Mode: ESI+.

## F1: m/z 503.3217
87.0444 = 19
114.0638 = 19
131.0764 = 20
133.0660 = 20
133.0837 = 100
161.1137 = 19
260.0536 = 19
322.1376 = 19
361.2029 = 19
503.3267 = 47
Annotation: Small ions: 87.0444 C4H7O2+. Eluted at 204 s.

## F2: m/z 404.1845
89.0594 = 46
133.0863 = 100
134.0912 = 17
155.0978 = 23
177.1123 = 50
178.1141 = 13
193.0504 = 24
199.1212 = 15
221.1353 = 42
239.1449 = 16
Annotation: Small ions: 89.0594 C4H9O2+. Eluted at 196 s.

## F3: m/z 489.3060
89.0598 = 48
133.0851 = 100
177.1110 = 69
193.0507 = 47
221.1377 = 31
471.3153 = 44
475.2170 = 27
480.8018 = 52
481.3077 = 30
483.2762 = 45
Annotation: Small ions: 89.0598 C4H9O2+. Eluted at 205 s.

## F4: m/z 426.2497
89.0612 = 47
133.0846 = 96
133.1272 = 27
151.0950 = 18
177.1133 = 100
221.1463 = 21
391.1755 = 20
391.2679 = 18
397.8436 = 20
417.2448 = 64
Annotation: Small ions: 89.0612 C4H9O2+. Eluted at 197 s.

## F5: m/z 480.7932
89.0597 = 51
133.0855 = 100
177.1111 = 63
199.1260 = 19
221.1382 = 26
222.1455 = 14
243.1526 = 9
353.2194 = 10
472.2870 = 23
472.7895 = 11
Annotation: Small ions: 89.0597 C4H9O2+. Eluted at 203 s.

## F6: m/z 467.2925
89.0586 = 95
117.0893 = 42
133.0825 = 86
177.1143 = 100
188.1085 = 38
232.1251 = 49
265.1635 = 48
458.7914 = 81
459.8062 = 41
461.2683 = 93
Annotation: Small ions: 89.0586 C4H9O2+. Eluted at 202 s.

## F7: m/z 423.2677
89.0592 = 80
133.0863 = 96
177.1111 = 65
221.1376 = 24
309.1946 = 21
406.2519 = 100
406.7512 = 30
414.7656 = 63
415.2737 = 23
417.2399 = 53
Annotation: Small ions: 89.0592 C4H9O2+. Eluted at 195 s.

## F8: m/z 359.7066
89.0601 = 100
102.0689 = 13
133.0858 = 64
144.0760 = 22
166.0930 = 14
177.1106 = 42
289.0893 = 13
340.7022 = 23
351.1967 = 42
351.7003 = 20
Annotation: Small ions: 89.0601 C4H9O2+. Eluted at 186 s.

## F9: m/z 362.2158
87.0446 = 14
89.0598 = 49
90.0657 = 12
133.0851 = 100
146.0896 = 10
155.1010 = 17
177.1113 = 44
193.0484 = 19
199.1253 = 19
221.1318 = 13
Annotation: Small ions: 89.0598 C4H9O2+, 87.0446 C4H7O2+. Eluted at 188 s.

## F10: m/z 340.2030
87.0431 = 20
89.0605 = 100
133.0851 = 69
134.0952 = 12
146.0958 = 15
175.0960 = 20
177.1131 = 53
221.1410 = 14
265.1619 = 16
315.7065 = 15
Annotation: Small ions: 89.0605 C4H9O2+, 87.0431 C4H7O2+. Eluted at 186 s.

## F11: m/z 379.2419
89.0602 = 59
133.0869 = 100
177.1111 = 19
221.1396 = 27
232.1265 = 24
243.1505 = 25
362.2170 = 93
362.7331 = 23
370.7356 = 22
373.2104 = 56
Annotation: Mass differences fit NH3 to 362.2170. Small ions: 89.0602 C4H9O2+. Eluted at 189 s.

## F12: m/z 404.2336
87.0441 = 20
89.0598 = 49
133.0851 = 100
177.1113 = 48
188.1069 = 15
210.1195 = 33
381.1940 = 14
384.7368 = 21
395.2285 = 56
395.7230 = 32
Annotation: Small ions: 89.0598 C4H9O2+, 87.0441 C4H7O2+. Eluted at 193 s.

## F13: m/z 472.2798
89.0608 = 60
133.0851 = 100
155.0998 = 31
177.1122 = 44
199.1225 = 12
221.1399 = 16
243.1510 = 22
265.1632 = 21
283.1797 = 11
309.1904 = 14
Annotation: Best ion formula, uncertain: C20H42NO11+. A better scan would help confirm this. Eluted at 204 s.
Annotated peaks: 309.1904 C14H29O7+ | 265.1632 C12H25O6+ | 221.1399 C10H21O5+ | 177.1122 C8H17O4+ | 133.0851 C6H13O3+ | 89.0608 C4H9O2+

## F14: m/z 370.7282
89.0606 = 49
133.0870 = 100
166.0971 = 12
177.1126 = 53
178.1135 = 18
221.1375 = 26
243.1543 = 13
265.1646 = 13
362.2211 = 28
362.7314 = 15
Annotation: Small ions: 89.0606 C4H9O2+. Eluted at 189 s.

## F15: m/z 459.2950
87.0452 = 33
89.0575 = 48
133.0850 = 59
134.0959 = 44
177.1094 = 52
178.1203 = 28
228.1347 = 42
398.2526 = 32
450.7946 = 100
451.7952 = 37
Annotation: Small ions: 87.0452 C4H7O2+. Eluted at 198 s.

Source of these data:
Source: Homo sapiens
Instrument: maXis
Preparation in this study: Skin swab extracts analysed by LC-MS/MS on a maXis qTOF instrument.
Material: skin swab extract
Data set: skin swabs
